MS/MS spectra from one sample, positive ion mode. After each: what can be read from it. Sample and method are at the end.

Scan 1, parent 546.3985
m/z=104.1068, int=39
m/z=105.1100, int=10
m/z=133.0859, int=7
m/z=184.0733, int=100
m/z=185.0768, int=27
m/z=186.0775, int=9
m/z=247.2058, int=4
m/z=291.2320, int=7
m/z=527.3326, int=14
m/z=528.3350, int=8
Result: By mass alone: 133.0859 C6H13O3+, 104.1068 C5H14NO+. No formula scored well. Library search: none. RT 6.6 min.

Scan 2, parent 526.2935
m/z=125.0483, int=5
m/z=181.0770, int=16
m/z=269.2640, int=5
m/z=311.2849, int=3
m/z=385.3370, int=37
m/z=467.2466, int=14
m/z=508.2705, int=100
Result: The ion is C27H45NO7P+. A better scan would help confirm this. RT 6.7 min.

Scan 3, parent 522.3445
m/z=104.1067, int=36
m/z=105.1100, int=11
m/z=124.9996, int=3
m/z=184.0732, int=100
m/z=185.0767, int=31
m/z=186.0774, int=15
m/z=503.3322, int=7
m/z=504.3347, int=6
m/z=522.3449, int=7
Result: Probably LPC 18:2, C26H50NO7P, as [M+H]+. What was isolated is the M+2 isotope of that ion. Estimated probability 0.74. RT 6.7 min.

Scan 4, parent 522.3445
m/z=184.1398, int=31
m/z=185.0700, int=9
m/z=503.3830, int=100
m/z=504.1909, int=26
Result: The ion is C26H51NO7P+. What was isolated is the M+2 isotope of that ion. RT 6.7 min.

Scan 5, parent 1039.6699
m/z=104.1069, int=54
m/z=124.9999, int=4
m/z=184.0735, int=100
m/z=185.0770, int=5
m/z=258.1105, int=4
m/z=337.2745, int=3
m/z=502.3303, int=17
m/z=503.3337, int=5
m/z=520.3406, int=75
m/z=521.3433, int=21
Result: Best ion formula, uncertain: C52H101N2O14P2+. Estimated probability 0.84. RT 6.7 min.
Fragment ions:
m/z 184.0735 C5H15NO4P+
m/z 104.1069 C5H14NO+

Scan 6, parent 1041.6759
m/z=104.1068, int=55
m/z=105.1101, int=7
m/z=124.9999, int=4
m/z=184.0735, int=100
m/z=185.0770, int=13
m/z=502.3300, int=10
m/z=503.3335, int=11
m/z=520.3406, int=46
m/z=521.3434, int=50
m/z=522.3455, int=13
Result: Best ion formula, uncertain: C52H101N2O14P2+. What was isolated is the M+2 isotope of that ion. Estimated probability 0.81. RT 6.8 min.

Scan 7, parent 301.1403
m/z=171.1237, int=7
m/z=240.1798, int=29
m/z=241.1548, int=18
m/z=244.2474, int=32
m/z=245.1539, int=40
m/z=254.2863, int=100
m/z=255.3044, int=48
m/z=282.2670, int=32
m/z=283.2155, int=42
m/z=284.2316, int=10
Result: By mass alone: 171.1237 C7H15N4O+. No formula scored well. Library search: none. RT 7.0 min.

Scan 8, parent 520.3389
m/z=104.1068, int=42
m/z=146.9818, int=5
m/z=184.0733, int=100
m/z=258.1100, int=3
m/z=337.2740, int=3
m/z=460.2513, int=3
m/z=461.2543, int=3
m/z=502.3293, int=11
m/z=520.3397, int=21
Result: Likely formula C26H50NO7P ([M+H]+, ion C26H51NO7P+). Estimated probability 0.97. RT 7.1 min.
Fragment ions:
m/z 520.3397 precursor
m/z 502.3293 C26H49NO6P+
m/z 184.0733 C5H15NO4P+
m/z 104.1068 C5H14NO+

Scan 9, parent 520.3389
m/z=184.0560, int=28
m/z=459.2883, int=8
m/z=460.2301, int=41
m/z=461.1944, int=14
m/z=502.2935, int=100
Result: The ion is C26H51NO7P+. A better scan would help confirm this. Some main peaks are unassigned, so the spectrum may be mixed. RT 7.1 min.

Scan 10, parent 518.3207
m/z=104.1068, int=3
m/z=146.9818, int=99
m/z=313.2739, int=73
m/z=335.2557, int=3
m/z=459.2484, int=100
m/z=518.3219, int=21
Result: A weak lead: LPC 16:0, C24H50NO7P, [M+Na]+. Estimated probability 0.64. RT 7.1 min.
Fragment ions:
m/z 518.3219 precursor
m/z 459.2484 C21H41NaO7P+
m/z 313.2739 C19H37O3+
m/z 146.9818 C2H5NaO4P+

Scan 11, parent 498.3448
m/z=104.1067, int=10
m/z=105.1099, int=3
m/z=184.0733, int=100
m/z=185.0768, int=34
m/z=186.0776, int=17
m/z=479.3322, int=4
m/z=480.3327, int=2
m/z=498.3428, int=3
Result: Best ion formula, uncertain: C24H51NO7P+. What was isolated is the M+2 isotope of that ion. Estimated probability 0.79. RT 7.1 min.

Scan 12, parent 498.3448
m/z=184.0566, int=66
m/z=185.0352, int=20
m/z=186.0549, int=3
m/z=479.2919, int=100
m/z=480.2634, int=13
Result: Best ion formula, uncertain: C24H51NO7P+. What was isolated is the M+2 isotope of that ion. RT 7.2 min.

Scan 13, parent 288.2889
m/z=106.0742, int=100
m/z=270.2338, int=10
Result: Best ion formula, uncertain: C17H38NO2+. RT 7.2 min.

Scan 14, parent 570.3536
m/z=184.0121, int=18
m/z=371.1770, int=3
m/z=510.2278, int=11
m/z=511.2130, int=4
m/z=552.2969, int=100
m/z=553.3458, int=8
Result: Best ion formula, uncertain: C30H53NO7P+. A better scan would help confirm this. Some main peaks are unassigned, so the spectrum may be mixed. RT 7.2 min.

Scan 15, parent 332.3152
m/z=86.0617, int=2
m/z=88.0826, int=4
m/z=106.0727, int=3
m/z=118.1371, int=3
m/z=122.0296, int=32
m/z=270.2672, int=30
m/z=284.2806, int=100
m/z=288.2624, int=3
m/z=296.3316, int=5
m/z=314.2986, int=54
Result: Best ion formula, uncertain: C19H42NO3+. A better scan would help confirm this. Some main peaks are unassigned, so the spectrum may be mixed. RT 7.3 min.

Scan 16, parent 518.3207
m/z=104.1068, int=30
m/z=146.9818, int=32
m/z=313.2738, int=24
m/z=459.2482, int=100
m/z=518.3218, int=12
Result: Probably LPC 16:0, C24H50NO7P, as [M+Na]+. Estimated probability 0.72. RT 7.3 min.
Fragment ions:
m/z 518.3218 precursor
m/z 459.2482 C21H41NaO7P+
m/z 313.2738 C19H37O3+
m/z 146.9818 C2H5NaO4P+
m/z 104.1068 C5H14NO+

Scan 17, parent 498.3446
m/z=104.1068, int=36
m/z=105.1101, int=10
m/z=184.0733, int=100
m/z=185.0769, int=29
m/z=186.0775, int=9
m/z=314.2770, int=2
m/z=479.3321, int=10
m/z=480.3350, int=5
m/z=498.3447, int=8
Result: The ion is C24H51NO7P+. Class: Glycerophospholipids. What was isolated is the M+2 isotope of that ion. Estimated probability 0.91. RT 7.4 min.

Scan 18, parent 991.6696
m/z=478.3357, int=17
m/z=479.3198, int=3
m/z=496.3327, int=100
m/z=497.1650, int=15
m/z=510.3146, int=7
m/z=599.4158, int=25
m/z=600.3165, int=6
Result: The ion is C48H101N2O14P2+. A better scan would help confirm this. Estimated probability 0.96. RT 7.4 min.

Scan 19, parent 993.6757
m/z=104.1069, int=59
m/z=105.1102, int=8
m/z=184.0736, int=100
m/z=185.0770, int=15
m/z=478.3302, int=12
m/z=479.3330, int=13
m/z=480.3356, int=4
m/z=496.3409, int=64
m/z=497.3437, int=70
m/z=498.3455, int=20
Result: Best ion formula, uncertain: C48H101N2O14P2+. What was isolated is the M+2 isotope of that ion. Estimated probability 0.84. RT 7.4 min.

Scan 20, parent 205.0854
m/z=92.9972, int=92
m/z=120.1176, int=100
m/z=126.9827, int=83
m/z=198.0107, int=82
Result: Best ion formula, uncertain: C12H13O3+. RT 7.5 min.

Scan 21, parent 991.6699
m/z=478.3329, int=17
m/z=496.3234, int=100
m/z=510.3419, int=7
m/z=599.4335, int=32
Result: The ion is C48H101N2O14P2+. A better scan would help confirm this. Estimated probability 0.96. RT 7.5 min.
Fragment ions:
m/z 599.4335 C30H63O11+

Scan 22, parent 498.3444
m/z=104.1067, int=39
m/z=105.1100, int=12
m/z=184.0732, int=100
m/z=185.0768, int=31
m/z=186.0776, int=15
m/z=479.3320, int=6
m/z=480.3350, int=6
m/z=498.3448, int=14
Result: Best ion formula, uncertain: C24H51NO7P+. What was isolated is the M+2 isotope of that ion. Estimated probability 0.85. RT 7.5 min.

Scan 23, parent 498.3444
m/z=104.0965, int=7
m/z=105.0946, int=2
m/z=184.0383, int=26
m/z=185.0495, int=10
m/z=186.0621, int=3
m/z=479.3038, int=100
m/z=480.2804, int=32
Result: Best ion formula, uncertain: C24H51NO7P+. What was isolated is the M+2 isotope of that ion. RT 7.5 min.

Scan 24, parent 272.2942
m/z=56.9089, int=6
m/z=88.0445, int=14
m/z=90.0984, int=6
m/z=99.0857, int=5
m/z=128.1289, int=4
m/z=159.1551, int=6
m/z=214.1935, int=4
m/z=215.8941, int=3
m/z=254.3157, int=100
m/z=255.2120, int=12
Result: Best ion formula, uncertain: C17H38NO+. A better scan would help confirm this. Some main peaks are unassigned, so the spectrum may be mixed. RT 7.6 min.

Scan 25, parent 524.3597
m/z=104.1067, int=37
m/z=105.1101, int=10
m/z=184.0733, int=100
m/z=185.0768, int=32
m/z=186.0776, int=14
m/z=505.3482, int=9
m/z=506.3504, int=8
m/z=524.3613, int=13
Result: Best ion formula, uncertain: C26H53NO7P+. What was isolated is the M+2 isotope of that ion. Estimated probability 0.88. RT 7.6 min.

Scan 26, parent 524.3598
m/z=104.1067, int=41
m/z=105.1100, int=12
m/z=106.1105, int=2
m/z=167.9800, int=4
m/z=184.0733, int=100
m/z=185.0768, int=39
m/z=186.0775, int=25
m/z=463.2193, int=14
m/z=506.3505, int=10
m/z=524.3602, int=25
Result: The ion is C26H53NO7P+. Class: Glycerophospholipids. What was isolated is the M+2 isotope of that ion. Estimated probability 0.94. RT 7.8 min.

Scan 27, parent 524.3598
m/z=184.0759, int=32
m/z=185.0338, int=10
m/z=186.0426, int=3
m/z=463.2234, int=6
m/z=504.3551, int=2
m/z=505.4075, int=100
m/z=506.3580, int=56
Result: Best ion formula, uncertain: C26H53NO7P+. What was isolated is the M+2 isotope of that ion. RT 7.8 min.

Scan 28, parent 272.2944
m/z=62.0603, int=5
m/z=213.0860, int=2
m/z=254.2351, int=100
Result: Best ion formula, uncertain: C17H38NO+. A better scan would help confirm this. RT 7.8 min.

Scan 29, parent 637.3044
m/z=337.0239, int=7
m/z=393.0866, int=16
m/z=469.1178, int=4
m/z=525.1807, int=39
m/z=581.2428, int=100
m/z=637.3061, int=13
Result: Neutral losses: C4H8 to 581.2428. Formula candidates: C29H49O15+ (score 0.88, explains 92%). Top candidate: [M+H]+ of C29H48O15. If C29H49O15+: assigned ions: 581.2428 C25H41O15+, 525.1807 C21H33O15+, 469.1178 C17H25O15+, 393.0866 C11H21O15+, 337.0239 C7H13O15+. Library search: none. RT 7.9 min.

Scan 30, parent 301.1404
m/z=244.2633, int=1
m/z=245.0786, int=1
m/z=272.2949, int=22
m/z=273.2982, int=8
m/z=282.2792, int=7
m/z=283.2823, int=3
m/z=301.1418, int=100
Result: The ion is C16H22NaO4+. This ion alone may not settle the call. RT 8.2 min.

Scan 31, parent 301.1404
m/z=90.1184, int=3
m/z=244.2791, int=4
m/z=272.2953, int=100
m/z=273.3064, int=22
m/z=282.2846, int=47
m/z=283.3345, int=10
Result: The ion is C16H22NaO4+. This ion alone may not settle the call. Some main peaks are unassigned, so the spectrum may be mixed. RT 8.2 min.

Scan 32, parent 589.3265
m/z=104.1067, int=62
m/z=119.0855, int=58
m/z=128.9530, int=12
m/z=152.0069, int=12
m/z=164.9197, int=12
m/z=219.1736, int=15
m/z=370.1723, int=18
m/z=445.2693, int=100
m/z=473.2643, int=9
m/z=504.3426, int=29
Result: By mass alone: 119.0855 C9H11+, 104.1067 C5H14NO+. No formula scored well. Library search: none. RT 8.2 min.

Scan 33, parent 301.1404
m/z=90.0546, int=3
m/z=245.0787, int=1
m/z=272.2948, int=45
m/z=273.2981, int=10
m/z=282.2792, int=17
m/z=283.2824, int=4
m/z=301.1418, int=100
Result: The ion is C16H22NaO4+. This ion alone may not settle the call. RT 8.3 min.

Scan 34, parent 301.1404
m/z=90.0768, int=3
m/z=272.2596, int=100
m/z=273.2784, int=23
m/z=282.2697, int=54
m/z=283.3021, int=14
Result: The ion is C16H22NaO4+. This ion alone may not settle the call. Some main peaks are unassigned, so the spectrum may be mixed. RT 8.3 min.

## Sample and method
Organism or sample type: Homo sapiens
Material: plasma
Method: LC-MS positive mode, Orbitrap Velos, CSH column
Extract: modified Folch chloroform/methanol
Dataset: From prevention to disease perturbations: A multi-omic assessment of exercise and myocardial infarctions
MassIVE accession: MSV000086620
